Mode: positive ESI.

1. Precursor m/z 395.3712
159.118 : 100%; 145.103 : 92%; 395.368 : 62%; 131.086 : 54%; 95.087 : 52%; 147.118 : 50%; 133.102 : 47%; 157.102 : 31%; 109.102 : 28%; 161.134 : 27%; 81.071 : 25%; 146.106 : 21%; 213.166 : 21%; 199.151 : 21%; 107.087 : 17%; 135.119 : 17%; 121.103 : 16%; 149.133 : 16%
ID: Fragments with one fitting formula: 121.103 C9H13+, 109.102 C8H13+, 107.087 C8H11+, 95.087 C7H11+, 81.071 C6H9+. Formula candidates: C29H47+, score 0.16. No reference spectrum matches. tR 608 s.

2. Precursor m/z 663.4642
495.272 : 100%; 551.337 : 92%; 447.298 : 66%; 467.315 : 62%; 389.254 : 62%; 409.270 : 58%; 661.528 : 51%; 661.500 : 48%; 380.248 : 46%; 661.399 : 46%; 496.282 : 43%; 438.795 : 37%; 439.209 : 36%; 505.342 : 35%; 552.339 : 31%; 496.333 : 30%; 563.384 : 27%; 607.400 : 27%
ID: Precursor loses C4H8 to 607.400. No formula scored well. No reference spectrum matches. tR 673 s.

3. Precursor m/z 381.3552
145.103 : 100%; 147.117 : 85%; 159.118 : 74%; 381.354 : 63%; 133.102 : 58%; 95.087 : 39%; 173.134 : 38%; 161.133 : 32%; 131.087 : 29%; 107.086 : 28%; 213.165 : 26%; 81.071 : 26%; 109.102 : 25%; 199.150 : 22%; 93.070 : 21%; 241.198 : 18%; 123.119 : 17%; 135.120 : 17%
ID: C28H45+; most likely C28H48O2 as [M+H-2H2O]+. No structure assigned. tR 536 s.
Fragment ions: m/z 81.071 C6H9+ | m/z 93.070 C7H9+ | m/z 95.087 C7H11+ | m/z 107.086 C8H11+ | m/z 109.102 C8H13+ | m/z 123.119 C9H15+ | m/z 131.087 C10H11+ | m/z 133.102 C10H13+ | m/z 145.103 C11H13+ | m/z 147.117 C11H15+ | m/z 159.118 C12H15+ | m/z 161.133 C12H17+ | m/z 173.134 C13H17+ | m/z 199.150 C15H19+ (C13H26 lost) | m/z 213.165 C16H21+ (C12H24 lost) | m/z 241.198 C18H25+ (C10H20 lost) | m/z 381.354 C28H45+ precursor

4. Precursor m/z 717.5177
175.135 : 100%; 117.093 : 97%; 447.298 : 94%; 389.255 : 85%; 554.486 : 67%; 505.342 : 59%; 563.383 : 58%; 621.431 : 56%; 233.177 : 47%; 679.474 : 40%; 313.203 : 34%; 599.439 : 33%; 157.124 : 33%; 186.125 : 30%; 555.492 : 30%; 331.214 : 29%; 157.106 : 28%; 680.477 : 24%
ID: Formula candidates: C40H69N4O7+, score 0.11. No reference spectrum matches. tR 543 s.

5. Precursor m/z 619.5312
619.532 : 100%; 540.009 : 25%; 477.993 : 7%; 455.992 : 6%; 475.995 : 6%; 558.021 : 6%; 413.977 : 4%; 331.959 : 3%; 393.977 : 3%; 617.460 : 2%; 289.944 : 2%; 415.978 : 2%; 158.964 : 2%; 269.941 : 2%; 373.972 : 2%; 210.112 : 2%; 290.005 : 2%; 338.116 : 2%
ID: Tentative composition C39H71O5+. tR 708 s.

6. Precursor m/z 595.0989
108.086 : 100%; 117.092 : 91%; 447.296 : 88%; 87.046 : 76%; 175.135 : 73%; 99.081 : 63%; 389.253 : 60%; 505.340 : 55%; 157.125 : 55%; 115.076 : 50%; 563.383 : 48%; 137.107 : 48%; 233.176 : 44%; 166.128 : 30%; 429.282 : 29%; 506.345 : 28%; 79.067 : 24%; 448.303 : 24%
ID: Fragments with one fitting formula: 157.125 C9H17O2+, 87.046 C4H7O2+. No formula scored well. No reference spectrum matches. tR 615 s.

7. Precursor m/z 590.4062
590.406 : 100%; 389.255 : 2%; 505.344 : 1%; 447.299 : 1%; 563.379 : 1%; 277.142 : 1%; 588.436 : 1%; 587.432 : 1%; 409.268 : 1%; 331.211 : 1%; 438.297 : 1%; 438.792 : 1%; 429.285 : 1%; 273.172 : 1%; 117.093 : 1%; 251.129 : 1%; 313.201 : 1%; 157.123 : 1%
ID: Fragments with one fitting formula: 117.093 C6H13O2+. Formula candidates: C34H56NO7+, score 0.29. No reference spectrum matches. tR 600 s.

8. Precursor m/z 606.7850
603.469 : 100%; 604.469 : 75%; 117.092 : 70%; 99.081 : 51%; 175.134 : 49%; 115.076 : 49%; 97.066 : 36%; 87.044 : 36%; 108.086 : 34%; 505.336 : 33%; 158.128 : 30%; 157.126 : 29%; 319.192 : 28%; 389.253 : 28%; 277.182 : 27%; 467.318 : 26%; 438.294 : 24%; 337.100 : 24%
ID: Fragments with one fitting formula: 158.128 C7H16N3O+, 87.044 C4H7O2+. No formula scored well. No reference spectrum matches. tR 627 s.

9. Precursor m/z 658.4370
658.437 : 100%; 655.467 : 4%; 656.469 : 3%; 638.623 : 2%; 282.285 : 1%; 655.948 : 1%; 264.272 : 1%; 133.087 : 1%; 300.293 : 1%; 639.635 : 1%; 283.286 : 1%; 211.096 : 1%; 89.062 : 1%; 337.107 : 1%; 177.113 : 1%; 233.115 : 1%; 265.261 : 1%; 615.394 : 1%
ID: Fragments with one fitting formula: 89.062 C4H9O2+. Often a marker: 89.062 (polyethylene glycol unit); isomers are possible. No formula scored well. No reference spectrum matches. tR 549 s.

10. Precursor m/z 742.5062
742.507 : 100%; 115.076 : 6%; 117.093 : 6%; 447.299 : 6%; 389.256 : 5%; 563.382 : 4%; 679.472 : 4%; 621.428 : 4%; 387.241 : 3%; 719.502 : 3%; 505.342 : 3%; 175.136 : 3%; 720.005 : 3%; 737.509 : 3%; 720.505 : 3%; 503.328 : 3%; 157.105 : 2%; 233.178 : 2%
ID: No formula scored well. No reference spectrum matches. tR 565 s.

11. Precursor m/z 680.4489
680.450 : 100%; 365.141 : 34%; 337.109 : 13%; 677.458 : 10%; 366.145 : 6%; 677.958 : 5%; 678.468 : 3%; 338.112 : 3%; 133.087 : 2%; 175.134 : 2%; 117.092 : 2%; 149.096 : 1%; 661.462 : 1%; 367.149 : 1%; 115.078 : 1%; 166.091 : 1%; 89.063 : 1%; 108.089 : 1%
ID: Formula candidates: C34H67NO10P+, score 0.14. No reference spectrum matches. tR 542 s.

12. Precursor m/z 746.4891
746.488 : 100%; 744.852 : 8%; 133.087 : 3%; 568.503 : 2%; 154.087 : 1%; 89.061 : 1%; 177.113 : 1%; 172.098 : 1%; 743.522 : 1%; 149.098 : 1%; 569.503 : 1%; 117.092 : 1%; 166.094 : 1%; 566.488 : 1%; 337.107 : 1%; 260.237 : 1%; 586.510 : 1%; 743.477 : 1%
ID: Fragments with one fitting formula: 89.061 C4H9O2+. Often a marker: 89.061 (polyethylene glycol unit); isomers are possible. No formula scored well. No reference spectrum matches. tR 540 s.

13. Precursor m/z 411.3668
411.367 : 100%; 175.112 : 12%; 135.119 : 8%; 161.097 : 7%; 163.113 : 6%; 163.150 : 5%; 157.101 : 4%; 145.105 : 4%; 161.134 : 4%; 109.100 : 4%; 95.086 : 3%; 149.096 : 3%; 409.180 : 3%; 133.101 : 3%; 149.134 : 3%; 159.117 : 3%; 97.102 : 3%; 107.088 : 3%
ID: Formula candidates: C29H47O+, score 0.53; C26H51OS+, score 0.09. If C29H47O+: fragments: 175.112 C12H15O+, 163.150 C12H19+, 163.113 C11H15O+, 161.134 C12H17+, 161.097 C11H13O+, 159.117 C12H15+, 157.101 C12H13+, 149.134 C11H17+, 149.096 C10H13O+, 135.119 C10H15+, 133.101 C10H13+, 109.100 C8H13+, 97.102 C7H13+, 95.086 C7H11+. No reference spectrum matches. tR 633 s.

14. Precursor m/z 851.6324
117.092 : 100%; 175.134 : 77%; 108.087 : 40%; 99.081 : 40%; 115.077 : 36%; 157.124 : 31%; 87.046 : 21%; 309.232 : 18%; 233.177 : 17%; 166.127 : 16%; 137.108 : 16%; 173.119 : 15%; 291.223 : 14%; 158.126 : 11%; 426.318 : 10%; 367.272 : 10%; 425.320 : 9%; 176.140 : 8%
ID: Fragments with one fitting formula: 137.108 C8H13N2+, 87.046 C4H7O2+. No formula scored well. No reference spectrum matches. tR 609 s.

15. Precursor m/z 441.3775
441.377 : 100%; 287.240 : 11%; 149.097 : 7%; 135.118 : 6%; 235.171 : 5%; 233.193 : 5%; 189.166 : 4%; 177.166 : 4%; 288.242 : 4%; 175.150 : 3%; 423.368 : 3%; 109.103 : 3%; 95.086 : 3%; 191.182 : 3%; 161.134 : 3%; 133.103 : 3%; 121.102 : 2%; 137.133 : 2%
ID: Likely 11-oxo-alpha-amyrin, CC1CCC2(C)CCC3(C)C(=CC(=O)C4C5(C)CCC(O)C(C)(C)C5CCC43C)C2C1C (C30H48O2, [M+H]+). tR 532 s.
Fragment ions: m/z 95.086 C7H11+ | m/z 109.103 C8H13+ | m/z 121.102 C9H13+ | m/z 133.103 C10H13+ | m/z 135.118 C10H15+ | m/z 137.133 C10H17+ | m/z 149.097 C10H13O+ | m/z 161.134 C12H17+ | m/z 175.150 C13H19+ | m/z 177.166 C13H21+ | m/z 189.166 C14H21+ | m/z 191.182 C14H23+ | m/z 233.193 C16H25O+ | m/z 235.171 C15H23O2+ | m/z 287.240 C20H31O+ (C10H18O lost) | m/z 423.368 C30H47O+ (H2O lost) | m/z 441.377 C30H49O2+ precursor
Structure candidates for C30H48O2 [M+H]+, most likely first: 11-oxo-alpha-amyrin, CC1CCC2(C)CCC3(C)C(=CC(=O)C4C5(C)CCC(O)C(C)(C)C5CCC43C)C2C1C 73% | 11-oxo-beta-amyrin, CC1(C)CCC2(C)CCC3(C)C(=CC(=O)C4C5(C)CCC(O)C(C)(C)C5CCC43C)C2C1 16% | none of these 11%

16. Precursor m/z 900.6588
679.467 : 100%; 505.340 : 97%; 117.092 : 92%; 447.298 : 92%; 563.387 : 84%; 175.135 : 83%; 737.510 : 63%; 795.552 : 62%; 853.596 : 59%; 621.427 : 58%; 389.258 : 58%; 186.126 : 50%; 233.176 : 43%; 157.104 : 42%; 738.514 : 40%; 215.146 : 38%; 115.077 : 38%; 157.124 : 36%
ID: No formula scored well. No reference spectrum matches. tR 618 s.

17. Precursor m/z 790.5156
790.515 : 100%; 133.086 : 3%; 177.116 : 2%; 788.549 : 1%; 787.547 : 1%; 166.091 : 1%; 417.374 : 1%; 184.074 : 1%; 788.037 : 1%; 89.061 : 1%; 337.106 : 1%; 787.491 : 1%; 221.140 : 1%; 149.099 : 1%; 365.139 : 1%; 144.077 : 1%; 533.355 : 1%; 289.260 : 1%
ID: Fragments with one fitting formula: 89.061 C4H9O2+. Often a marker: 89.061 (polyethylene glycol unit); isomers are possible. No formula scored well. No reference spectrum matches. tR 536 s.

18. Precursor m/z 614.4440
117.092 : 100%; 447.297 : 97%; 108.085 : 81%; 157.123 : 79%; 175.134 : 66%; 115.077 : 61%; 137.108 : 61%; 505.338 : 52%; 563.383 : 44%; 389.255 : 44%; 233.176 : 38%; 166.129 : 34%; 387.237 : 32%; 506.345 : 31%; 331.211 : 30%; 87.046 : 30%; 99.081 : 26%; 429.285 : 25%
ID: Fragments with one fitting formula: 137.108 C8H13N2+, 87.046 C4H7O2+. No formula scored well. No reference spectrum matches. tR 625 s.

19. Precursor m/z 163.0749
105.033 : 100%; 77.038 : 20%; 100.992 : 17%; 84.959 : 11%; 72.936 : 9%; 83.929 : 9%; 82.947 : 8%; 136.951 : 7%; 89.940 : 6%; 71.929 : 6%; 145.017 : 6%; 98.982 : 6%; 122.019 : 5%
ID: C10H11O2+; most likely C10H10O2 as [M+H]+. No structure assigned. tR 748 s.
Fragment ions: m/z 77.038 C6H5+ (C4H6O2 lost) | m/z 105.033 C7H5O+ (C3H6O lost)
Structure candidates for C10H10O2 [M+H]+, most likely first: Benzoylacetone, CC(=O)CC(=O)c1ccccc1 22% | Allyl benzoate, C=CCOC(=O)c1ccccc1 6% | CC(O)=CC(=O)c1ccccc1 3% | none of these 69%

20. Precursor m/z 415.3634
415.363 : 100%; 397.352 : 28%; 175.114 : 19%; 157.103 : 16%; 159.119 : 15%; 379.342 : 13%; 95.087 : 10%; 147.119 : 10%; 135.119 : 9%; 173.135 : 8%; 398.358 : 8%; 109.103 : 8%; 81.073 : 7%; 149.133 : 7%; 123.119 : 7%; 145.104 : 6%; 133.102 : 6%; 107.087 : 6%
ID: Precursor loses H2O to 397.352, 2 H2O to 379.342. Fragments with one fitting formula: 133.102 C10H13+, 123.119 C9H15+, 109.103 C8H13+, 107.087 C8H11+, 95.087 C7H11+. Formula candidates: C22H47N4O3+, score 0.09. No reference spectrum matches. tR 548 s.

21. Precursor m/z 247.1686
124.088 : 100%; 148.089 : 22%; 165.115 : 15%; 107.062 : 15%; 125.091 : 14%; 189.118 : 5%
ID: Tentative composition C12H19N6+. tR 594 s.
Fragment ions: m/z 107.062 C6H7N2+ (C6H12N4 lost) | m/z 124.088 C6H10N3+ (C6H9N3 lost) | m/z 148.089 C8H10N3+ (C4H9N3 lost) | m/z 165.115 C8H13N4+ (C4H6N2 lost)

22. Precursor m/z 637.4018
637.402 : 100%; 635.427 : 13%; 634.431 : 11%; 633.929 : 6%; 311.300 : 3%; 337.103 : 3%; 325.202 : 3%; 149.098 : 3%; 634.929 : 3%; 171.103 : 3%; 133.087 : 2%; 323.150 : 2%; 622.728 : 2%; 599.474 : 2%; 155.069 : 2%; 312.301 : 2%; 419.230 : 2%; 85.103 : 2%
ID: Fragments with one fitting formula: 85.103 C6H13+. No formula scored well. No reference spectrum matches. tR 533 s.

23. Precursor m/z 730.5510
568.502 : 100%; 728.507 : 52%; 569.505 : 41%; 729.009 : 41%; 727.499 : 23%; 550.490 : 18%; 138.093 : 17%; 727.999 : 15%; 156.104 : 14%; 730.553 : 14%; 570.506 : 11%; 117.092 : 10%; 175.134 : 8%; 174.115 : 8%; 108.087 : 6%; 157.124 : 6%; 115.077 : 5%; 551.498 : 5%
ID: Precursor loses C6H10O5 to 568.502, C6H12O6 to 550.490. No formula scored well. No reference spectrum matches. tR 557 s.

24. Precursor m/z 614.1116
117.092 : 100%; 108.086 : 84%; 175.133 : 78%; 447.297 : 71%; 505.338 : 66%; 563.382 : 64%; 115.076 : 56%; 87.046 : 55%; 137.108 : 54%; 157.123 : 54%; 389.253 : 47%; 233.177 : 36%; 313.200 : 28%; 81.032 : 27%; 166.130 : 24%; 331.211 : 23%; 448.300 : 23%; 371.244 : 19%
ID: Fragments with one fitting formula: 137.108 C8H13N2+, 87.046 C4H7O2+. No formula scored well. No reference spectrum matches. tR 631 s.

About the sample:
Instrument: maXis
Material: swab
Dose: low
Title: International Space Station Swab Testing - Maxis
Tags: International Space Station, ISS, Swabs, Test
